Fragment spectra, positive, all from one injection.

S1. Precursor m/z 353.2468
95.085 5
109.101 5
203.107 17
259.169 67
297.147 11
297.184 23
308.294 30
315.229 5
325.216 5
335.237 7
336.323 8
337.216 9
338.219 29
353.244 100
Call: Losses from the precursor: C4H8 to 297.184. By mass alone: 109.101 C8H13+, 95.085 C7H11+. RT 1454 s.

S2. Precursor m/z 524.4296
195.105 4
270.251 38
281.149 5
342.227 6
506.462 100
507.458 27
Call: Best ion formula, uncertain: C31H58NO5+. A better scan would help confirm this. Some main peaks are unassigned, so the spectrum may be mixed. RT 1498 s.

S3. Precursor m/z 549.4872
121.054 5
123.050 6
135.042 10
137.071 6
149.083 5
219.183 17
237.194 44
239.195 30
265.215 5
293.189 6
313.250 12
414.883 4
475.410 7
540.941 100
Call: The ion is C35H65O4+. A better scan would help confirm this. Some main peaks are unassigned, so the spectrum may be mixed. RT 1462 s.

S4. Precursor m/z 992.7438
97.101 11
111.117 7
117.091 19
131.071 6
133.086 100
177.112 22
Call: C50H106NO17+; most likely C50H102O17 as [M+NH4]+. No structure assigned. RT 1457 s.
Fragment ions: 97.101: C7H13+; 111.117: C8H15+; 117.091: C6H13O2+; 131.071: C6H11O3+; 133.086: C6H13O3+; 177.112: C8H17O4+
Ranked candidates for C50H102O17 [M+NH4]+: CCCCCCCCCCCCCCCCCCOCCOCCOCCOCCOCCOCCOCCOCCOCCOCCOCCOCCOCCOCCOCCOCCO, p=0.50; CC(C)CCCCCCCCCCCCCCCOCCOCCOCCOCCOCCOCCOCCOCCOCCOCCOCCOCCOCCOCCOCCOCCO, p=0.05; none of these, p=0.45

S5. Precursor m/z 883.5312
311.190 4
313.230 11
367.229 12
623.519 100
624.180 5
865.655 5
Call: A weak lead: PI 38:6, C47H79O13P, [M+H]+. A better scan would help confirm this. RT 1441 s.
Fragment ions: 623.519: C45H67O+

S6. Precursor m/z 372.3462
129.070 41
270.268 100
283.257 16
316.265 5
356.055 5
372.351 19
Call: Best ion formula, uncertain: C22H46NO3+. A better scan would help confirm this. Some main peaks are unassigned, so the spectrum may be mixed. RT 1479 s.

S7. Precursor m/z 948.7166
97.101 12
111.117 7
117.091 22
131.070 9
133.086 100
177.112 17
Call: Tentatively CCCCCCCCCCCCCCCCCCOCCOCCOCCOCCOCCOCCOCCOCCOCCOCCOCCOCCOCCOCCOCCO or a related isomer (C48H98O16, [M+NH4]+). Class: Organooxygen compounds. RT 1473 s.
Fragment ions: 97.101: C7H13+; 111.117: C8H15+; 117.091: C6H13O2+; 131.070: C6H11O3+; 133.086: C6H13O3+; 177.112: C8H17O4+
Ranked candidates for C48H98O16 [M+NH4]+: CCCCCCCCCCCCCCCCCCOCCOCCOCCOCCOCCOCCOCCOCCOCCOCCOCCOCCOCCOCCOCCO, p=0.62; none of these, p=0.38

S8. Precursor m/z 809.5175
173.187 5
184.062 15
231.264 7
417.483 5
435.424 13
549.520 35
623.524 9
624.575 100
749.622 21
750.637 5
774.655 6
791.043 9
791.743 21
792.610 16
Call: Best ion formula, uncertain: C41H78O13P+. A better scan would help confirm this. Some main peaks are unassigned, so the spectrum may be mixed. RT 1446 s.

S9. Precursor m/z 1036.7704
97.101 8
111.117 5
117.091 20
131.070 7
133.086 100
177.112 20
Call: C52H110NO18+; most likely C52H106O18 as [M+NH4]+. No structure assigned. RT 1445 s.
Fragment ions: 97.101: C7H13+; 111.117: C8H15+; 117.091: C6H13O2+; 131.070: C6H11O3+; 133.086: C6H13O3+; 177.112: C8H17O4+
Ranked candidates for C52H106O18 [M+NH4]+: CCCCCCCCCCCCCCCCCCOCCOCCOCCOCCOCCOCCOCCOCCOCCOCCOCCOCCOCCOCCOCCOCCOCCO, p=0.48; none of these, p=0.52

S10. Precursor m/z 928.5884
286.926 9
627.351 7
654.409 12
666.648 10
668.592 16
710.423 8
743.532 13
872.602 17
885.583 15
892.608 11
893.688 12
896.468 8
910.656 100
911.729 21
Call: Best ion formula, uncertain: C49H87NO13P+. RT 1490 s.

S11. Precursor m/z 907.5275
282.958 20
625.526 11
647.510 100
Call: Likely the lipid PI 40:8 (C49H79O13P, [M+H]+). A better scan would help confirm this. RT 1485 s.
Fragment ions: 647.510: C36H71O9+

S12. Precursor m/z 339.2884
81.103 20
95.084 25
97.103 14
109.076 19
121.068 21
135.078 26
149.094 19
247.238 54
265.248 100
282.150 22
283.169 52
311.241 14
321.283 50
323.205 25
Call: Best ion formula, uncertain: C21H39O3+. Some main peaks are unassigned, so the spectrum may be mixed. RT 1483 s.

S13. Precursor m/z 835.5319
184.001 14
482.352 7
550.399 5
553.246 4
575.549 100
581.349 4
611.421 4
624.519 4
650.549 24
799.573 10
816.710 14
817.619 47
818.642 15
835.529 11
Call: Best ion formula, uncertain: C43H80O13P+. A better scan would help confirm this. RT 1463 s.

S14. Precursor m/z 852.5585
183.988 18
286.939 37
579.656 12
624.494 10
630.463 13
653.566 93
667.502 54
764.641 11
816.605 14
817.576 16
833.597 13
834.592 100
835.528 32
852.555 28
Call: Best ion formula, uncertain: C43H83NO13P+. A better scan would help confirm this. RT 1451 s.

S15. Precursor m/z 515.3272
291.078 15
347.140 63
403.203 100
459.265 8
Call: C31H48O4P+; most likely C31H47O4P as [M+H]+. No structure assigned. RT 1499 s.
Fragment ions: 291.078: C15H16O4P+; 347.140: C19H24O4P+; 403.203: C23H32O4P+; 459.265: C27H40O4P+

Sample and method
Source: Homo sapiens
Mass spectrometer: LTQ Orbitrap Velos
Study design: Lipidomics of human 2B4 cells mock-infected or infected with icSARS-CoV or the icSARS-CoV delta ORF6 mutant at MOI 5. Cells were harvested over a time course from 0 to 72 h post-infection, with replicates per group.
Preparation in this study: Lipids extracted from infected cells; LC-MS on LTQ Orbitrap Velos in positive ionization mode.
Run details: treatment: icSARS-CoV infection; strain: 2B4; time: 48 h post-infection; method: lipidomics, positive ionization, LTQ Orbitrap Velos; material: cells; dose: MOI 5
Title: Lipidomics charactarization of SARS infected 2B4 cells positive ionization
Tags: proteomics
MassIVE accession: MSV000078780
